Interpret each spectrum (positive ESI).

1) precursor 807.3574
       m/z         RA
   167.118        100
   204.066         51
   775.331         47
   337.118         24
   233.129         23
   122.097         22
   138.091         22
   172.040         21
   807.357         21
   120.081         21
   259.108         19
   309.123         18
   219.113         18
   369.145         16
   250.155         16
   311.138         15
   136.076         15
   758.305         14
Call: Precursor loses CH4O to 775.331. Fragments with one fitting formula: 167.118 C9H15N2O+, 138.091 C8H12NO+, 136.076 C8H10NO+, 122.097 C8H12N+, 120.081 C8H10N+. Often a marker: 120.081 (phenylalanine immonium); isomers are possible. tR 501 s.

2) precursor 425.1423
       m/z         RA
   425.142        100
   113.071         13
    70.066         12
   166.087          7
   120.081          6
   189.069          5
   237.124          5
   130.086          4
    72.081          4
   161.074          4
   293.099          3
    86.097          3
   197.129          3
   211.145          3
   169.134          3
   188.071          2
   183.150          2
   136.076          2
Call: Tentatively S-N6-succinyladenosine, O=C(O)CC(Nc1ncnc2c1ncn2C1OC(CO)C(O)C1O)C(=O)O (C14H17N5O8, [M+CH3CN+H]+). Another ion of the same compound would help confirm this. Estimated probability 0.51. tR 484 s.
Peak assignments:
m/z 70.066 C4H8N+
m/z 72.081 C4H10N+
m/z 86.097 C5H12N+
m/z 113.071 C5H9N2O+
m/z 120.081 C8H10N+
m/z 130.086 C6H12NO2+
m/z 136.076 C8H10NO+
m/z 166.087 C9H12NO2+
m/z 169.134 C9H17N2O+
m/z 188.071 C11H10NO2+
m/z 197.129 C10H17N2O2+
m/z 237.124 C12H17N2O3+
m/z 293.099 C11H13N6O4+
m/z 425.142 C16H21N6O8+ precursor

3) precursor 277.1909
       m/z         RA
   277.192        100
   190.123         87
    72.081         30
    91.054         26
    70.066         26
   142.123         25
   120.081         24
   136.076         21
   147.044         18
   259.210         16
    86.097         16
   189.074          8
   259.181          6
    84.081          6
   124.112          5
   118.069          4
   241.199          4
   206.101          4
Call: Likely formula C16H24N2O2 ([M+H]+, ion C16H25N2O2+). Estimated probability 0.75. tR 466 s.
Peak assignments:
m/z 70.066 C4H8N+
m/z 72.081 C4H10N+
m/z 84.081 C5H10N+
m/z 86.097 C5H12N+
m/z 91.054 C7H7+
m/z 120.081 C8H10N+
m/z 124.112 C8H14N+
m/z 136.076 C8H10NO+
m/z 142.123 C8H16NO+
m/z 147.044 C9H7O2+
m/z 190.123 C12H16NO+ loss of C4H9NO
m/z 259.181 C16H23N2O+ loss of H2O
m/z 277.192 C16H25N2O2+ precursor

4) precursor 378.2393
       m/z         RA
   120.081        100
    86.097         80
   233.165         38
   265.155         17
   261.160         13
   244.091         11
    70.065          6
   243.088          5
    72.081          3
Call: [M+H]+ of C20H31N3O4; a weak lead is Ile-Phe-Val, CCC(C)C(N)C(=O)NC(Cc1ccccc1)C(=O)NC(C(=O)O)C(C)C or something close to it. Estimated probability 0.56. tR 491 s.
Peak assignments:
m/z 70.065 C4H8N+
m/z 86.097 C5H12N+
m/z 120.081 C8H10N+
m/z 233.165 C14H21N2O+
m/z 261.160 C15H21N2O2+
m/z 265.155 C14H21N2O3+
Candidates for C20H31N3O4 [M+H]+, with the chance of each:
Ile-Phe-Val, CCC(C)C(N)C(=O)NC(Cc1ccccc1)C(=O)NC(C(=O)O)C(C)C, p=0.56
none of these, p=0.44

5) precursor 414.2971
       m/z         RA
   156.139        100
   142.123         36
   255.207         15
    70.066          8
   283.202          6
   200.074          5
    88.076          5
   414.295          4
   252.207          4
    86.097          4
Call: Fragments with one fitting formula: 156.139 C9H18NO+, 142.123 C8H16NO+, 70.066 C4H8N+. Candidate ion formulas, none certain: C21H40N3O5+ 0.32. tR 507 s.

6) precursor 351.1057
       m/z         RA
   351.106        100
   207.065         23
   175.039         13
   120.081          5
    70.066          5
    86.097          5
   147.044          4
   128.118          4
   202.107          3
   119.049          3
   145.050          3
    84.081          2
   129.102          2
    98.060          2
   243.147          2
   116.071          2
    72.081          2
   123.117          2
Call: Fragments with one fitting formula: 128.118 C6H14N3+, 123.117 C9H15+, 120.081 C8H10N+, 116.071 C5H10NO2+, 98.060 C5H8NO+, 86.097 C5H12N+, 84.081 C5H10N+, 72.081 C4H10N+, 70.066 C4H8N+. Often a marker: 120.081 (phenylalanine immonium), 86.097 (leucine or isoleucine immonium), 70.066 (proline immonium); isomers are possible. tR 475 s.

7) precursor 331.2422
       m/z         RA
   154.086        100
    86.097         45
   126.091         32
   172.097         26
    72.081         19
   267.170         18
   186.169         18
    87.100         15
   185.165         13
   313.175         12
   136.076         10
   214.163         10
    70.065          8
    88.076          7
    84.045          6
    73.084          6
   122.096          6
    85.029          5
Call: Fragments with one fitting formula: 126.091 C7H12NO+, 122.096 C8H12N+, 88.076 C4H10NO+, 86.097 C5H12N+, 85.029 C4H5O2+, 84.045 C4H6NO+, 72.081 C4H10N+, 70.065 C4H8N+. Often a marker: 86.097 (leucine or isoleucine immonium); isomers are possible. tR 472 s.

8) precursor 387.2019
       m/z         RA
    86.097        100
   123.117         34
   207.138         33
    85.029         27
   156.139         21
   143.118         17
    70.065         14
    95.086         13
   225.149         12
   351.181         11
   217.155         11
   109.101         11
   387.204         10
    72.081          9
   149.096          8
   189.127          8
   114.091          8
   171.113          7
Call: Precursor loses 2 H2O to 351.181, C6H10O5 to 225.149, C6H12O6 to 207.138. Fragments with one fitting formula: 171.113 C8H15N2O2+, 156.139 C9H18NO+, 149.096 C10H13O+, 143.118 C7H15N2O+, 123.117 C9H15+, 114.091 C6H12NO+, 109.101 C8H13+, 95.086 C7H11+, 86.097 C5H12N+, 85.029 C4H5O2+, 72.081 C4H10N+, 70.065 C4H8N+. Often a marker: 86.097 (leucine or isoleucine immonium); isomers are possible. Candidate ion formulas, none certain: C20H27N4O4+ 0.17. tR 493 s.

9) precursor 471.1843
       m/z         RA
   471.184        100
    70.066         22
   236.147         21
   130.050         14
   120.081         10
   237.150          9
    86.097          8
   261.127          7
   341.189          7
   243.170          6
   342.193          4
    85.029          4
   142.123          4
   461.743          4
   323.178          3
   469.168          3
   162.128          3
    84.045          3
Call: Fragments with one fitting formula: 162.128 C11H16N+, 142.123 C8H16NO+, 130.050 C5H8NO3+, 120.081 C8H10N+, 86.097 C5H12N+, 85.029 C4H5O2+, 84.045 C4H6NO+, 70.066 C4H8N+. Often a marker: 120.081 (phenylalanine immonium), 86.097 (leucine or isoleucine immonium), 70.066 (proline immonium); isomers are possible. tR 499 s.

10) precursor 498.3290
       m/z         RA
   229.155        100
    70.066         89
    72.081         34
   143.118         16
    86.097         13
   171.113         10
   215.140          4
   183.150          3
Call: [M+H]+ of C24H43N5O6; a weak lead is CCC(C)C(N)C(=O)NC(C(=O)N1CCCC1C(=O)NC(C(=O)NC(C)C(=O)O)C(C)C)C(C)C or something close to it. Estimated probability 0.51. tR 500 s.
Peak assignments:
m/z 70.066 C4H8N+
m/z 72.081 C4H10N+
m/z 86.097 C5H12N+
m/z 143.118 C7H15N2O+
m/z 171.113 C8H15N2O2+
m/z 229.155 C11H21N2O3+

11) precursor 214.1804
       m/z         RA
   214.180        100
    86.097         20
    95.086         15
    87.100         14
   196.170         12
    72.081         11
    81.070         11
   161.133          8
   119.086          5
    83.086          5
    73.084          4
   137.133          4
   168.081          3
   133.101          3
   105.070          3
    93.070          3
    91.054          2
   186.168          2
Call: Likely formula C12H23NO2 ([M+H]+, ion C12H24NO2+). Estimated probability 0.76. tR 487 s.
Peak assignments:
m/z 72.081 C4H10N+
m/z 81.070 C6H9+
m/z 83.086 C6H11+
m/z 86.097 C5H12N+
m/z 91.054 C7H7+
m/z 93.070 C7H9+
m/z 95.086 C7H11+
m/z 105.070 C8H9+
m/z 119.086 C9H11+ loss of C3H13NO2
m/z 133.101 C10H13+ loss of C2H11NO2
m/z 137.133 C10H17+ loss of C2H7NO2
m/z 161.133 C12H17+ loss of 2 H2O + NH3
m/z 196.170 C12H22NO+ loss of H2O
m/z 214.180 C12H24NO2+ precursor
Candidates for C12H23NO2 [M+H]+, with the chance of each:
12-aminododec-5-enoic acid, NCCCCCCC=CCCCC(=O)O, p=0.44
none of these, p=0.56

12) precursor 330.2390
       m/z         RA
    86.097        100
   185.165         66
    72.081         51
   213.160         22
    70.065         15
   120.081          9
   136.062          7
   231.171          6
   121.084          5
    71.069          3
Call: Likely formula C16H31N3O4 ([M+H]+, ion C16H32N3O4+). Estimated probability 0.99. tR 470 s.
Peak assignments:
m/z 70.065 C4H8N+
m/z 72.081 C4H10N+
m/z 86.097 C5H12N+
m/z 120.081 C8H10N+
m/z 185.165 C10H21N2O+
m/z 213.160 C11H21N2O2+
m/z 231.171 C11H23N2O3+ loss of C5H9NO
Candidates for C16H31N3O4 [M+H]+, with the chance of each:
Leu-Val-Val, CC(C)CC(N)C(=O)NC(C(=O)NC(C(=O)O)C(C)C)C(C)C, p=0.11
Ile-Val-Val, CCC(C)C(N)C(=O)NC(C(=O)NC(C(=O)O)C(C)C)C(C)C, p=0.05
Val-Ile-Val, CCC(C)C(NC(=O)C(N)C(C)C)C(=O)NC(C(=O)O)C(C)C, p=0.05
Val-Leu-Val, CC(C)CC(NC(=O)C(N)C(C)C)C(=O)NC(C(=O)O)C(C)C, p=0.03
none of these, p=0.76

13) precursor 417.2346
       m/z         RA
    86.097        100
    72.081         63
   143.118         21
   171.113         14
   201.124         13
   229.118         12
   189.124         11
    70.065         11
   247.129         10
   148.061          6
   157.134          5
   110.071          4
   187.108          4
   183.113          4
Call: Likely formula C18H32N4O7 ([M+H]+, ion C18H33N4O7+). A better scan would help confirm this. Estimated probability 0.93. tR 472 s.
Peak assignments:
m/z 70.065 C4H8N+
m/z 72.081 C4H10N+
m/z 86.097 C5H12N+
m/z 110.071 C5H8N3+
m/z 143.118 C7H15N2O+
m/z 148.061 C5H10NO4+
m/z 157.134 C8H17N2O+
m/z 171.113 C8H15N2O2+
m/z 183.113 C9H15N2O2+
m/z 187.108 C8H15N2O3+
m/z 189.124 C8H17N2O3+
m/z 201.124 C9H17N2O3+
m/z 229.118 C10H17N2O4+
m/z 247.129 C10H19N2O5+

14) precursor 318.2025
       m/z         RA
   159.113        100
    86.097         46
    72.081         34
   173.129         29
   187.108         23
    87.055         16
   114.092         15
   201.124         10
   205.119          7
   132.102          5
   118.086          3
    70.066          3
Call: [M+H]+ of C14H27N3O5; a weak lead is Ser-Val-Leu, CC(C)CC(NC(=O)C(NC(=O)C(N)CO)C(C)C)C(=O)O or something close to it. Estimated probability 0.52. tR 463 s.
Peak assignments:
m/z 72.081 C4H10N+
m/z 86.097 C5H12N+
m/z 87.055 C3H7N2O+
m/z 114.092 C6H12NO+
m/z 132.102 C6H14NO2+
m/z 159.113 C7H15N2O2+
m/z 173.129 C8H17N2O2+
m/z 187.108 C8H15N2O3+
m/z 201.124 C9H17N2O3+
m/z 205.119 C8H17N2O4+
Candidates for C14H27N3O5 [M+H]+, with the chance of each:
Ser-Val-Ile, CCC(C)C(NC(=O)C(NC(=O)C(N)CO)C(C)C)C(=O)O, p=0.20
Ser-Val-Leu, CC(C)CC(NC(=O)C(NC(=O)C(N)CO)C(C)C)C(=O)O, p=0.15
Ser-Leu-Val, CC(C)CC(NC(=O)C(N)CO)C(=O)NC(C(=O)O)C(C)C, p=0.07
none of these, p=0.58

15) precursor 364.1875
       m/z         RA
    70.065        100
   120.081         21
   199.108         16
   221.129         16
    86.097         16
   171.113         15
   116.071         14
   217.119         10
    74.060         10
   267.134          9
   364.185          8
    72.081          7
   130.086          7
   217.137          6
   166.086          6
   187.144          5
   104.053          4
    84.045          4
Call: [M+H]+ of C18H25N3O5; a weak lead is Pro-Thr-Phe, CC(O)C(NC(=O)C1CCCN1)C(=O)NC(Cc1ccccc1)C(=O)O or something close to it. Estimated probability 0.69. tR 466 s.
Peak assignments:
m/z 70.065 C4H8N+
m/z 72.081 C4H10N+
m/z 74.060 C3H8NO+
m/z 86.097 C5H12N+
m/z 116.071 C5H10NO2+
m/z 120.081 C8H10N+
m/z 130.086 C6H12NO2+
m/z 166.086 C9H12NO2+
m/z 171.113 C8H15N2O2+
m/z 187.144 C9H19N2O2+
m/z 199.108 C9H15N2O3+
m/z 217.119 C9H17N2O4+
m/z 221.129 C12H17N2O2+
m/z 267.134 C13H19N2O4+ loss of C5H7NO
m/z 364.185 C18H26N3O5+ precursor
Candidates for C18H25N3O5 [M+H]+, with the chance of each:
Pro-Thr-Phe, CC(O)C(NC(=O)C1CCCN1)C(=O)NC(Cc1ccccc1)C(=O)O, p=0.69
none of these, p=0.31

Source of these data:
Organism or sample type: Solanum lycopersicum
Acquired on: Q Exactive
Study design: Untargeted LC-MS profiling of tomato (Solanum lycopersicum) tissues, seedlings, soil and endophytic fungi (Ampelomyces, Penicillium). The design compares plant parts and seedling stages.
This injection: material: Mesocarp; method: Scherzo column, positive ESI, Q Exactive; extract: methanol-water (1:1)
Project: Tomato Endophyte Positive Mode
Repository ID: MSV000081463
